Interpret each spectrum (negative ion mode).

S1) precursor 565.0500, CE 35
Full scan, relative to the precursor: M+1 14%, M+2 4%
78.9585 48 O3P-
96.9690 31 H2O4P-
111.0194 7 C4H3N2O2-
150.9794 3
158.9245 13
211.0003 9 C5H8O7P-
241.0108 14 C6H10O8P-
272.9561 9
280.0217 4 C8H11NO8P-
320.9766 5 C6H11O11P2-
323.0271 100
384.9828 8 C9H11N2O11P2-
565.0452 67 C15H23N2O17P2- precursor
Best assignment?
Likely formula C15H24N2O17P2 ([M-H]-, ion C15H23N2O17P2-). Class: Pyrimidine nucleotides. Eluted at 1.9 min.
Chance of each structure for C15H24N2O17P2 [M-H]-: Uridine diphosphate glucose, O=c1nc(O)ccn1C1OC(COP(=O)(O)OP(=O)(O)OC2OC(CO)C(O)C(O)C2O)C(O)C1O, p=30% | not listed, p=70%

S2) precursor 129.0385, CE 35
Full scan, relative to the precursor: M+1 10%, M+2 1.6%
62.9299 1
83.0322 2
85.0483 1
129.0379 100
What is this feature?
Composition C5H6NO3-; not identified further. The selected precursor is its M+1 isotope peak. Eluted at 1.9 min.

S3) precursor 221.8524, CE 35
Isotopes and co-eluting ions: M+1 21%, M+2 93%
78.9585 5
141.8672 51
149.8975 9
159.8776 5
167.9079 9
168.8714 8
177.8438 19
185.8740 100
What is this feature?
Likely inorganic or metal-containing ion. Eluted at 1.9 min.

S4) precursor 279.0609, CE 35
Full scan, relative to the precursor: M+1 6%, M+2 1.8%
126.9043 5
128.0346 100 C5H6NO3-
151.0252 18
184.8753 5
219.8443 6
243.0607 5 C9H11N2O6- loss of CHNa
279.0585 10 C10H12N2NaO6- precursor
Annotation?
Best ion formula, uncertain: C10H12N2NaO6-. Another ion of the same compound would help confirm this. Eluted at 1.9 min.

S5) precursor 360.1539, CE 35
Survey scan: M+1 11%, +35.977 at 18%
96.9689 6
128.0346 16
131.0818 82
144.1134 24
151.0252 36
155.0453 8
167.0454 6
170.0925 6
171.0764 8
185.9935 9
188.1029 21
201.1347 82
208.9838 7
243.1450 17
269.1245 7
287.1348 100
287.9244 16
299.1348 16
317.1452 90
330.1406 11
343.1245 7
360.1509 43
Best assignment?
Losses from the precursor: CH2O to 330.1406, HNCO to 317.1452. Eluted at 1.9 min.

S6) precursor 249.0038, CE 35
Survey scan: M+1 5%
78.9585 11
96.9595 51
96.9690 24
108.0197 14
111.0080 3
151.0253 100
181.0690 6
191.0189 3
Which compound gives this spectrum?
Losses from the precursor: H3PO4 to 151.0253. Eluted at 2.0 min.

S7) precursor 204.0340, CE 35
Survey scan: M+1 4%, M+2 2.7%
54.9530 6
82.0656 100 C5H8N-
88.0393 5 C3H6NO2-
116.9275 14
126.0550 16 C6H8NO2- loss of CH2O2S
141.9275 14
142.9239 12
148.8095 9
157.9299 8
Identity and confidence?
Best ion formula, uncertain: C7H10NO4S-. Class: Carboxylic acids and derivatives. Eluted at 2.0 min.

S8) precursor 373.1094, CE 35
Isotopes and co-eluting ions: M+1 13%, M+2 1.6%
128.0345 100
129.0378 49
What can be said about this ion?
No confident match or formula. Eluted at 2.1 min.

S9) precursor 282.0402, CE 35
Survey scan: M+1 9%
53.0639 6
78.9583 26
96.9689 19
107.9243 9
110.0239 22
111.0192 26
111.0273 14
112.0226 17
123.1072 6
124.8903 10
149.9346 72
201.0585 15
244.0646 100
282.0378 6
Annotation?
Unassigned. Eluted at 2.1 min.

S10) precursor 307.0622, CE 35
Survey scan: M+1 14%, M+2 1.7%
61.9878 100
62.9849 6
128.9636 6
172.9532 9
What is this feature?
Not annotated. Eluted at 2.1 min.

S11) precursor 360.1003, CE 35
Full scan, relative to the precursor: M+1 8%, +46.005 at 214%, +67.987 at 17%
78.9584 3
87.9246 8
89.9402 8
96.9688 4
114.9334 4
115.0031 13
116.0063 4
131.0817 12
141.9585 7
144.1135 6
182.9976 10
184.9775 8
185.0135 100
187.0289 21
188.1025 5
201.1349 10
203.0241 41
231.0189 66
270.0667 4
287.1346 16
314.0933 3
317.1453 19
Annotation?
Not annotated. Eluted at 2.3 min.

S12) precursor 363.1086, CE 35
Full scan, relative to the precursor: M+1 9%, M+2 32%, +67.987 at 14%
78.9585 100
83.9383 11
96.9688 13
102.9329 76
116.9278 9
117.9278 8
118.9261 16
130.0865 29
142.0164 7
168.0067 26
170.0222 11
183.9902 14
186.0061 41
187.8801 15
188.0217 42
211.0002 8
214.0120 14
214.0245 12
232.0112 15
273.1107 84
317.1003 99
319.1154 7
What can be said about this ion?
Formula candidates: C12H20N4O7P-, score 0.10. Losses from the precursor: CH2O2 to 317.1003. Eluted at 2.3 min.

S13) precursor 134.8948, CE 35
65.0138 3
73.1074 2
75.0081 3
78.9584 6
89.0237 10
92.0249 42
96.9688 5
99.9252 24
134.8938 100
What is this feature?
No annotation. Eluted at 2.3 min.

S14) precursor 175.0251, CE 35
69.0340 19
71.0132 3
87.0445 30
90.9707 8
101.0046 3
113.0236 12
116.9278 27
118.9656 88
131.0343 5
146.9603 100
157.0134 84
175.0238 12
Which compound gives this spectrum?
Composition C6H7O6-; not identified further. Much of the strong signal is not assigned to this ion. The spectrum may be mixed. Eluted at 2.4 min.

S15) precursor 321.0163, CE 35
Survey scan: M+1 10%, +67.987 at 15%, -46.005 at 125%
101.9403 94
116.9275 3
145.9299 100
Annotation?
Likely inorganic or metal-containing ion. Eluted at 2.4 min.

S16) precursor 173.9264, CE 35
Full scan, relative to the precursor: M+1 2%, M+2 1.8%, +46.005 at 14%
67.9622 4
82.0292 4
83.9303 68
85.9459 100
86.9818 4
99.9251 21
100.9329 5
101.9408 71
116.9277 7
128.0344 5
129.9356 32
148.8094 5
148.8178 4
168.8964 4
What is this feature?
Likely inorganic or metal-containing ion. Eluted at 2.6 min.

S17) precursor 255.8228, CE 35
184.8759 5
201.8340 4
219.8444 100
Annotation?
Likely inorganic or metal-containing ion. Eluted at 2.6 min.

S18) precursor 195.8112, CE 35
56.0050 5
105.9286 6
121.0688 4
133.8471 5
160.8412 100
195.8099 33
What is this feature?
Likely inorganic or metal-containing ion. Eluted at 2.6 min.

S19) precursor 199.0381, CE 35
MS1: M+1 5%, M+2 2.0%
78.9585 100 O3P-
96.9690 48 H2O4P-
98.9559 6
114.9509 14
125.0001 30 C2H6O4P- loss of C3H6O2
142.9454 10
148.8099 4
154.8944 10
199.0364 24 C5H12O6P- precursor
Which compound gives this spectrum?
Best ion formula, uncertain: C5H12O6P-. Eluted at 2.6 min.

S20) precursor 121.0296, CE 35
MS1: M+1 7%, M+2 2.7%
68.0200 3
75.0081 5
79.9437 2
92.0261 33 C6H4O-•
93.0339 6 C6H5O- loss of CO
121.0287 100 C7H5O2- precursor
Identity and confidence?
Tentatively 4-hydroxybenzaldehyde, O=Cc1ccc(O)cc1 or a related isomer (C7H6O2, [M-H]-). Class: Organooxygen compounds. Eluted at 2.8 min.
Chance of each structure for C7H6O2 [M-H]-: 4-hydroxybenzaldehyde, O=Cc1ccc(O)cc1, p=50% | 3-Hydroxybenzaldehyde, O=Cc1cccc(O)c1, p=18% | 3-(hydroxymethylidene)cyclopenta-1,4-diene-1-carbaldehyde, O=CC1=CC(=CO)C=C1, p=4% | not listed, p=28%

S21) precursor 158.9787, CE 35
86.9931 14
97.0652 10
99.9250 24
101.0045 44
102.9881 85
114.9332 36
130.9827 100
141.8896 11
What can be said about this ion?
Likely magnesium adduct ion: MgC3H3O6-. A better scan would help confirm this. The spectrum may be mixed. Eluted at 3.0 min.

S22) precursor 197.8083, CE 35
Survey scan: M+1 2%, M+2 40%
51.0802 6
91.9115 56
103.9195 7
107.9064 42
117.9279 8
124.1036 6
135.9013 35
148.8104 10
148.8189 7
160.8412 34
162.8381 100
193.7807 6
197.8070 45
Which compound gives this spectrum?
Likely inorganic or metal-containing ion. Eluted at 3.1 min.

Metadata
Organism or sample type: Homo sapiens
Mass spectrometer: Thermo Fusion Tribrid Orbitrap
Treatment: before FMT-AID
Clinical group: ulcerative colitis
Material: colon biopsy
Sample: factor: Pre-FMT; chromatography: Reversed phase; ACQUITY UPLC CSH C18 (100 x 1 mm, 1.7 um)
Project: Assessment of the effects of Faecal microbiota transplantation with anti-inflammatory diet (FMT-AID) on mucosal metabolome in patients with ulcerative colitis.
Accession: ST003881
